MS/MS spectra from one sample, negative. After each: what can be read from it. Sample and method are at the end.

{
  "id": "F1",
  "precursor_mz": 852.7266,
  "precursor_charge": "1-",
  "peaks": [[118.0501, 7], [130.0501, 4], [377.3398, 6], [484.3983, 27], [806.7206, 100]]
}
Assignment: Tentative composition C51H98NO8-. tR 10.4 min. Energy setting: 35.
Peak assignments: 118.0501: C4H8NO3-; 130.0501: C5H8NO3-; 377.3398: C25H45O2-; 484.3983: C28H54NO5-; 806.7206: C50H96NO6-

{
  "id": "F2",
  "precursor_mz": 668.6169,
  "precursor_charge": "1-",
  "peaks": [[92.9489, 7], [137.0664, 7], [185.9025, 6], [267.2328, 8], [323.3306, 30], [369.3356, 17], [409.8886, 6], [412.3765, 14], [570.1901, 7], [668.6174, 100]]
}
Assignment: Tentative composition C41H82NO5-. tR 9.6 min. Energy setting: 35.
Peak assignments: 267.2328: C17H31O2-; 323.3306: C22H43O-; 369.3356: C23H45O3-; 412.3765: C25H50NO3-; 668.6174: C41H82NO5- (precursor)

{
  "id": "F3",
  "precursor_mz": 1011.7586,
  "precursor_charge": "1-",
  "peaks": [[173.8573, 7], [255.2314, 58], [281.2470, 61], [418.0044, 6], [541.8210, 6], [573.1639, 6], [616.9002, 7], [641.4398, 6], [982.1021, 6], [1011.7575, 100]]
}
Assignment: Tentative composition C65H103O8-. tR 10.0 min. Energy setting: 35.
Peak assignments: 255.2314: C16H31O2-; 281.2470: C18H33O2-; 641.4398: C39H61O7-; 1011.7575: C65H103O8- (precursor)

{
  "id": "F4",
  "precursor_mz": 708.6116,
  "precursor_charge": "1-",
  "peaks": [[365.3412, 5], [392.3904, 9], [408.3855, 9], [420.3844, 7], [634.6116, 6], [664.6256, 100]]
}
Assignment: Tentative composition C43H82NO6-. Another ion of the same compound would help confirm this. tR 9.5 min. Energy setting: 35.
Peak assignments: 365.3412: C24H45O2-; 392.3904: C26H50NO-; 408.3855: C26H50NO2-; 420.3844: C27H50NO2-; 634.6116: C41H80NO3-; 664.6256: C42H82NO4-

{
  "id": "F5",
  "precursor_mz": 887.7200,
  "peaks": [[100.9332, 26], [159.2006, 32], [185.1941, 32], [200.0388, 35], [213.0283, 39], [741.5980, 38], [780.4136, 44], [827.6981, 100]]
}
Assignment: A weak lead: SM 44:1;O2, C49H99N2O6P, [M+HCOO]-. tR 10.2 min. Energy setting: 35.
Peak assignments: 827.6981: C48H96N2O6P-

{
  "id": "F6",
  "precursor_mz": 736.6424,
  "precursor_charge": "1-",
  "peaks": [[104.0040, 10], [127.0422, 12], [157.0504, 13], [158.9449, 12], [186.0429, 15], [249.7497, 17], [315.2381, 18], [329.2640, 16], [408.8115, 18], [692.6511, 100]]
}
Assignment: C45H86NO6-; most likely C44H85NO4 as [M+HCOO]-. No structure assigned. This scan alone may not settle the call. tR 10.2 min. Energy setting: 35.
Peak assignments: 157.0504: C7H9O4-; 692.6511: C44H86NO4-

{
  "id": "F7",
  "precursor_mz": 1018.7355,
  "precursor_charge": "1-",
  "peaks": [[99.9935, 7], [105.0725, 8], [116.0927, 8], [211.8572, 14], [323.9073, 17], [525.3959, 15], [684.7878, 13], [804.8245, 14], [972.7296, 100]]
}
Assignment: Tentative composition C55H104NO15-. tR 9.6 min. Energy setting: 35.
Peak assignments: 972.7296: C54H102NO13-

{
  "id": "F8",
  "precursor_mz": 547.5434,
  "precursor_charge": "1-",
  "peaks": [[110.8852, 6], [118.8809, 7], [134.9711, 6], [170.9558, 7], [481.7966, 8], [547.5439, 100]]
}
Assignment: Reads as inorganic or metal-containing ion. tR 11.6 min. Energy setting: 35.

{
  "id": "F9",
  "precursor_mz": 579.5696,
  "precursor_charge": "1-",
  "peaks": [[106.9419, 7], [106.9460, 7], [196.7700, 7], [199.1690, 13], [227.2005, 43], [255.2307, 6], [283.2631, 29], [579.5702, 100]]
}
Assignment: C38H75O3-; most likely C38H76O3 as [M-H]-. No structure assigned. Likely class: Fatty Acyls. tR 9.8 min. Energy setting: 35.
Possible structures for C38H76O3 [M-H]- (probability): 20-hydroxyicosyl octadecanoate, CCCCCCCCCCCCCCCCCC(=O)OCCCCCCCCCCCCCCCCCCCCO, p=4%; 12-hydroxyoctadecyl icosanoate, CCCCCCCCCCCCCCCCCCCC(=O)OCCCCCCCCCCCC(O)CCCCCC, p=4%; CCCCCCCCCCCC(=O)OCCCCCCCCCCCCCCCCCC(O)CCCCCCCC (in silico), p=4%; CCCCCCCCCCCCCC(=O)OCCCCCCCCCCCCCCCCCCCCCCCCO (in silico), p=4%; other, p=84%
Peak assignments: 199.1690: C12H23O2-; 227.2005: C14H27O2-; 255.2307: C16H31O2-; 283.2631: C18H35O2-; 579.5702: C38H75O3- (precursor)

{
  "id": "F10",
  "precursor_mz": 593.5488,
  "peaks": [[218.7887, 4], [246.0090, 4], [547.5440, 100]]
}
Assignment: Tentative composition C38H73O4-. tR 11.6 min. Energy setting: 35.
Peak assignments: 547.5440: C37H71O2-

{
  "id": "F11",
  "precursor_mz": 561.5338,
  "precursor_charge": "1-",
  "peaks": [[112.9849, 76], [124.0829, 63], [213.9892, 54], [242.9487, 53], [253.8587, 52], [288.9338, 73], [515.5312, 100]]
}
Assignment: Reads as inorganic or metal-containing ion. tR 10.5 min. Energy setting: 35.

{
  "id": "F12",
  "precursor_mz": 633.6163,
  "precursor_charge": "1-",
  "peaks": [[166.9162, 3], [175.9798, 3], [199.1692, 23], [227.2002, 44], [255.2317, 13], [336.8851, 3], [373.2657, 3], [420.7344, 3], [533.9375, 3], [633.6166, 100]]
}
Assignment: Formula candidates: C42H81O3- (47% of fragment height). If right, neutral C42H82O3, [M-H]-. Assuming C42H81O3-: main product ions: 255.2317 C16H31O2-, 227.2002 C14H27O2-, 199.1692 C12H23O2-. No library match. tR 10.4 min. Energy setting: 35.

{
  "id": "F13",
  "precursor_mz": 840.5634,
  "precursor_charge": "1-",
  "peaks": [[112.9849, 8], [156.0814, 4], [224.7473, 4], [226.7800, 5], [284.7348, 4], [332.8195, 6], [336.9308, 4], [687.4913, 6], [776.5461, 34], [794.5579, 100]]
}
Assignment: Losses from the precursor: CH2O2 to 794.5579, CH2O2 + H2O to 776.5461. No confident formula. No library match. tR 9.8 min. Energy setting: 35.

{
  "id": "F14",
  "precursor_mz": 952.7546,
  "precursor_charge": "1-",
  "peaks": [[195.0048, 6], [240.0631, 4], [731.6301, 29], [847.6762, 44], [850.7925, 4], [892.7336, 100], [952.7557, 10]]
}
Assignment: Tentative composition C63H99O6-. What was isolated is the M+1 isotope of that ion. tR 9.8 min. Energy setting: 35.

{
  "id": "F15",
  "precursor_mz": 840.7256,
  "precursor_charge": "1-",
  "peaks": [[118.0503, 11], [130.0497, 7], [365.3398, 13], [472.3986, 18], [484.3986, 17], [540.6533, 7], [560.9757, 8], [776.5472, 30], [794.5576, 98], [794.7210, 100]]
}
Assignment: Tentative composition C50H98NO8-. tR 10.6 min. Energy setting: 35.
Peak assignments: 118.0503: C4H8NO3-; 130.0497: C5H8NO3-; 365.3398: C24H45O2-; 472.3986: C27H54NO5-; 484.3986: C28H54NO5-; 794.7210: C49H96NO6-

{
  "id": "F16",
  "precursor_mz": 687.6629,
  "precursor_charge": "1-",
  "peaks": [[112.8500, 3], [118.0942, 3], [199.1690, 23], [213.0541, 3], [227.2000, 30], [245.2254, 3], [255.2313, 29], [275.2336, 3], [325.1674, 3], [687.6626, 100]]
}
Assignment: Formula candidates: C41H87N2O5- (87% of fragment height). Assuming C41H87N2O5-: assigned ions: 275.2336 C14H31N2O3-, 255.2313 C16H31O2-, 245.2254 C18H29-, 227.2000 C14H27O2-, 199.1690 C12H23O2-. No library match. tR 10.9 min. Energy setting: 35.

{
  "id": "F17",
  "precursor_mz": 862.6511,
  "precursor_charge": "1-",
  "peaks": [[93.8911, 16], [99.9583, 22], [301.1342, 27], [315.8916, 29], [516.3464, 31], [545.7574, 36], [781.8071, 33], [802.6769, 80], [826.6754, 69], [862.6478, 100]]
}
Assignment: Likely the lipid HexCer 42:1;O3 (C48H93NO9, [M+Cl]-). This scan alone may not settle the call. tR 9.7 min. Energy setting: 35.
Peak assignments: 301.1342: C19H22ClO-; 516.3464: C28H51ClNO5-; 802.6769: C46H92NO9-; 826.6754: C48H92NO9-; 862.6478: C48H93ClNO9- (precursor)

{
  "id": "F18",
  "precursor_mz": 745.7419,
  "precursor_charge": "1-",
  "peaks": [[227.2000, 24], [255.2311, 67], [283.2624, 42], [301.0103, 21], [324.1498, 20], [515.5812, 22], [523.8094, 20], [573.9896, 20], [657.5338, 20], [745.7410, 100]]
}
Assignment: Formula candidates: C50H97O3- (38% of fragment height). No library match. tR 12.4 min. Energy setting: 35.

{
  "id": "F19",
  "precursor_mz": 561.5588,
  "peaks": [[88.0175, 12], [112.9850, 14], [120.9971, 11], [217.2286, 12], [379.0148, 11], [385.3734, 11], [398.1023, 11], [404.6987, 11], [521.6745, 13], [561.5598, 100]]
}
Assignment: Tentative composition C38H73O2-. Another ion of the same compound would help confirm this. Some main peaks are unassigned, so the spectrum may be mixed. tR 11.7 min. Energy setting: 35.

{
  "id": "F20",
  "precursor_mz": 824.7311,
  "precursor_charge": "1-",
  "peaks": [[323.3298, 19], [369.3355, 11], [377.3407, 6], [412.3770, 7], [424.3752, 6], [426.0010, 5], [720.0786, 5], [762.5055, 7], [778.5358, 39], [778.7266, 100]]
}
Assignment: Tentative composition C50H98NO7-. This scan alone may not settle the call. tR 11.0 min. Energy setting: 35.
Peak assignments: 323.3298: C22H43O-; 369.3355: C23H45O3-; 377.3407: C25H45O2-; 412.3770: C25H50NO3-; 424.3752: C26H50NO3-; 778.7266: C49H96NO5-

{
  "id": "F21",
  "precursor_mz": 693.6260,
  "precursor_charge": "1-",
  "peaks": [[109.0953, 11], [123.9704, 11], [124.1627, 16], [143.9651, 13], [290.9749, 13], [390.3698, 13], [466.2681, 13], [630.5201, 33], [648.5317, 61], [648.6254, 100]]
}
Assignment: Composition C43H82NO5-; not identified further. What was isolated is the M+1 isotope of that ion. tR 10.0 min. Energy setting: 35.

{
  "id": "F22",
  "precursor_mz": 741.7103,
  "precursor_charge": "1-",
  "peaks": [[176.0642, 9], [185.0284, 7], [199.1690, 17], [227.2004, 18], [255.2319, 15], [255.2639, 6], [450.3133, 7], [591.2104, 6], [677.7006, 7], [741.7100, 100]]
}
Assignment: Formula candidates: C50H93O3- (39% of fragment height); C45H93N2O5- (44% of fragment height). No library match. tR 11.4 min. Energy setting: 35.

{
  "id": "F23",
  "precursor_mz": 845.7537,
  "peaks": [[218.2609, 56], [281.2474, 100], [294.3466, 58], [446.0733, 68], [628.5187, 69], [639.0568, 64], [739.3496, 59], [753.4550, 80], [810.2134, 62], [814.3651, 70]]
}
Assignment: Tentative composition C54H101O6-. This scan alone may not settle the call. Some main peaks are unassigned, so the spectrum may be mixed. The spectrum may be mixed. tR 10.8 min. Energy setting: 35.

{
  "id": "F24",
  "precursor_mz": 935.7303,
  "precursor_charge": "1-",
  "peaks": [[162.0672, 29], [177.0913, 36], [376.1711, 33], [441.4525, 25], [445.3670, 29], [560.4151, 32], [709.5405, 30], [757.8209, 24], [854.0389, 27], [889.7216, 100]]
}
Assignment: Tentative composition C59H99O8-. This scan alone may not settle the call. tR 10.4 min. Energy setting: 35.
Peak assignments: 177.0913: C11H13O2-; 445.3670: C29H49O3-; 709.5405: C45H73O6-; 889.7216: C58H97O6-

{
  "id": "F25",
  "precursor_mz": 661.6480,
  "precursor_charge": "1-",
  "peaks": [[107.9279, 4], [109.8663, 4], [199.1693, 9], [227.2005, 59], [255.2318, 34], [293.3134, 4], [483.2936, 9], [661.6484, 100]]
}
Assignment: Formula candidates: C44H85O3- (65% of fragment height). If right, neutral C44H86O3, [M-H]-. Assuming C44H85O3-: main product ions: 255.2318 C16H31O2-, 227.2005 C14H27O2-, 199.1693 C12H23O2-. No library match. tR 10.9 min. Energy setting: 35.

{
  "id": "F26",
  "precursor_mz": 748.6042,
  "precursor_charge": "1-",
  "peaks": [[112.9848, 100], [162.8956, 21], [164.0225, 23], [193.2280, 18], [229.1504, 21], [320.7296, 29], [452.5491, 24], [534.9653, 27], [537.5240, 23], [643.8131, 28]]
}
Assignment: Tentative composition C43H83NNaO7-. Another ion of the same compound would help confirm this. Some main peaks are unassigned, so the spectrum may be mixed. tR 10.2 min. Energy setting: 35.

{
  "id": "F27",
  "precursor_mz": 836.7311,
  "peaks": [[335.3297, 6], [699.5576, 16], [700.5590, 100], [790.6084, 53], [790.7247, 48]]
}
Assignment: Composition C51H98NO7-; not identified further. Some main peaks are unassigned, so the spectrum may be mixed. The spectrum may be mixed. tR 10.8 min. Energy setting: 35.

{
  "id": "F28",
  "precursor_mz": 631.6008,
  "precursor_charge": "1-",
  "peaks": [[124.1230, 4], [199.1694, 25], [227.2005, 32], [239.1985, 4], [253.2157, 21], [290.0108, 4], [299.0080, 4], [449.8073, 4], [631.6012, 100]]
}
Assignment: Formula candidates: C42H79O3- (68% of fragment height); C37H79N2O5- (84% of fragment height). If right, neutral C42H80O3, [M-H]-. Assuming C42H79O3-: assigned ions: 253.2157 C16H29O2-, 239.1985 C15H27O2-, 227.2005 C14H27O2-, 199.1694 C12H23O2-. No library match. tR 9.8 min. Energy setting: 35.

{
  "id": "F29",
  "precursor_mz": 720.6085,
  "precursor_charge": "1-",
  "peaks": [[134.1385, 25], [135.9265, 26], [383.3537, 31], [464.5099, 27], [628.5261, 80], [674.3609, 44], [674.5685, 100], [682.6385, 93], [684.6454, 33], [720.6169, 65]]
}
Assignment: Tentative composition C42H85ClNO5-. What was isolated is the M+2 isotope of that ion. tR 10.0 min. Energy setting: 35.

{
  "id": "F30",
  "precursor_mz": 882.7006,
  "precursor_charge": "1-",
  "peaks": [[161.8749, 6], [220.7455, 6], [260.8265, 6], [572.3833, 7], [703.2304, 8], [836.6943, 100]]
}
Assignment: Tentative composition C51H96NO10-. tR 9.7 min. Energy setting: 35.
Peak assignments: 572.3833: C30H54NO9-; 836.6943: C50H94NO8-

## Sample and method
Sample origin: Homo sapiens
Mass spectrometer: Obitrap ID-X Tribrid
Time: 219 days post-mortem
Method: HILIC, negative ESI, metabolomics
Material: tibial bone
Decomposition stage: Skeletonised
Clinical group: deceased body donor
Data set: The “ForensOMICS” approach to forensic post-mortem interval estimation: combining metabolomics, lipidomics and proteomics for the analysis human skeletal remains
